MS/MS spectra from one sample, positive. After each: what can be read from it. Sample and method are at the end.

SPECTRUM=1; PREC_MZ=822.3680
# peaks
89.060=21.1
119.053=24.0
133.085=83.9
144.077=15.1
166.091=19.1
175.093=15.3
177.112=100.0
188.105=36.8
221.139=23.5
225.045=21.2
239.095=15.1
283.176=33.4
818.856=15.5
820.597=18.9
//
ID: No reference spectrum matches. Formula: undetermined. Small ions: 144.077 C5H10N3O2+, 89.060 C4H9O2+. Often a marker: 89.060 (polyethylene glycol unit); isomers are possible. Elutes at 566 s.

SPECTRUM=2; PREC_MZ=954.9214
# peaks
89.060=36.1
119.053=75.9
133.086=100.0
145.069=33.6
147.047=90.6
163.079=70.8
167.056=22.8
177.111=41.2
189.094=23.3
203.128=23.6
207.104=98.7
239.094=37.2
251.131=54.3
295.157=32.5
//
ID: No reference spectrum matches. Formula: undetermined. Small ions: 89.060 C4H9O2+. Often a marker: 89.060 (polyethylene glycol unit); isomers are possible. Elutes at 568 s.

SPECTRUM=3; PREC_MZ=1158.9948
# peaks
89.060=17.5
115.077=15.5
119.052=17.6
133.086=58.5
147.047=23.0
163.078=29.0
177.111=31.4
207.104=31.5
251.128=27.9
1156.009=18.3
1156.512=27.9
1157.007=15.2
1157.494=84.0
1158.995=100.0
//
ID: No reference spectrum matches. Formula: undetermined. Small ions: 89.060 C4H9O2+. Often a marker: 89.060 (polyethylene glycol unit); isomers are possible. Elutes at 572 s.

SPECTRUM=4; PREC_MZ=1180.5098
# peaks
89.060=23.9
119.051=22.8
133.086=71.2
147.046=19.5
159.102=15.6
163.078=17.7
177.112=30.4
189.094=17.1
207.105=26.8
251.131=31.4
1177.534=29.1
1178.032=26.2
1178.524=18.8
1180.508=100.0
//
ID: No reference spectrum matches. Formula: undetermined. Small ions: 159.102 C8H15O3+, 89.060 C4H9O2+. Often a marker: 89.060 (polyethylene glycol unit); isomers are possible. Elutes at 573 s.

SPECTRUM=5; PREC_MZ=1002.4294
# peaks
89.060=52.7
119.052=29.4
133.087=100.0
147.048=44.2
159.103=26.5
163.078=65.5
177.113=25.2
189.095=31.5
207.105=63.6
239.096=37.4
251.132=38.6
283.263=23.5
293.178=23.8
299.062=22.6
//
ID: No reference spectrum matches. Formula: undetermined. Small ions: 133.087 C6H13O3+, 89.060 C4H9O2+. Often a marker: 133.087 (polyethylene glycol unit), 89.060 (polyethylene glycol unit); isomers are possible. Elutes at 574 s.

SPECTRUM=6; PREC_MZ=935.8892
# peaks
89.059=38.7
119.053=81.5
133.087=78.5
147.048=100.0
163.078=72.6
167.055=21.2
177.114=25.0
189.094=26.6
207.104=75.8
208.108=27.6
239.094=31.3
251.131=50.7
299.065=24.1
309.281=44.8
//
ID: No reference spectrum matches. Formula: undetermined. Small ions: 133.087 C6H13O3+, 89.059 C4H9O2+. Often a marker: 133.087 (polyethylene glycol unit), 89.059 (polyethylene glycol unit); isomers are possible. Elutes at 575 s.

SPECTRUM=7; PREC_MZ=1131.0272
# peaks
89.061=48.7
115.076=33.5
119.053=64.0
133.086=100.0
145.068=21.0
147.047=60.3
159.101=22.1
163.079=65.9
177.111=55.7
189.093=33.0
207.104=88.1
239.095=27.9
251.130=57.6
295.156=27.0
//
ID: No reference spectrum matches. Formula: undetermined. Small ions: 115.076 C6H11O2+, 89.061 C4H9O2+. Often a marker: 89.061 (polyethylene glycol unit); isomers are possible. Elutes at 577 s.

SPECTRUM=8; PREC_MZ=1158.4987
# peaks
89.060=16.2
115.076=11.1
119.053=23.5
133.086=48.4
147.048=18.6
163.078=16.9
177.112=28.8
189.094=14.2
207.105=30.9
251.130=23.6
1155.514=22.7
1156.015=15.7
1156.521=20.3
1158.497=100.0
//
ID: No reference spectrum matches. Formula: undetermined. Small ions: 115.076 C6H11O2+, 89.060 C4H9O2+. Often a marker: 89.060 (polyethylene glycol unit); isomers are possible. Elutes at 581 s.

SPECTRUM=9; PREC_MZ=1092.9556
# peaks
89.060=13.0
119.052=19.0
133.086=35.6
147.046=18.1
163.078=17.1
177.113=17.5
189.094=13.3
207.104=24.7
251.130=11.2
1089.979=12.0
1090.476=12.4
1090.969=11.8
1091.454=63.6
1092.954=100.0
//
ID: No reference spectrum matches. Formula: undetermined. Small ions: 89.060 C4H9O2+. Often a marker: 89.060 (polyethylene glycol unit); isomers are possible. Elutes at 585 s.

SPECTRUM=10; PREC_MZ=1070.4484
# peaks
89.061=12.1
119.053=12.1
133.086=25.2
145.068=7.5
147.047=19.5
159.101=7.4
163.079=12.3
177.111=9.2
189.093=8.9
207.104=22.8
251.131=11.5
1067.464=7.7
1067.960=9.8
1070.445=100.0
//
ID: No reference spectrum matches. Formula: undetermined. Small ions: 133.086 C6H13O3+, 89.061 C4H9O2+. Often a marker: 133.086 (polyethylene glycol unit), 89.061 (polyethylene glycol unit); isomers are possible. Elutes at 589 s.

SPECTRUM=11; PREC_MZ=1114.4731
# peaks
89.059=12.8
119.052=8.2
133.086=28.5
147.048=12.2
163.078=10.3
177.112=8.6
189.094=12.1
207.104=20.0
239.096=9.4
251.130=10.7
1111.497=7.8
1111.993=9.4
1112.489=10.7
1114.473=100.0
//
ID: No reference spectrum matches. Formula: undetermined. Small ions: 89.059 C4H9O2+. Often a marker: 89.059 (polyethylene glycol unit); isomers are possible. Elutes at 596 s.

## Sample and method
Organism: Homo sapiens
Instrument: maXis
Method: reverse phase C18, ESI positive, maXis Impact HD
Extract: methanol 100%
Side: Right
Clinical group: transplant recipients, chronic illness
Time: lab visit
Treatment: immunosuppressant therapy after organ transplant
Material: face skin swab
Dataset: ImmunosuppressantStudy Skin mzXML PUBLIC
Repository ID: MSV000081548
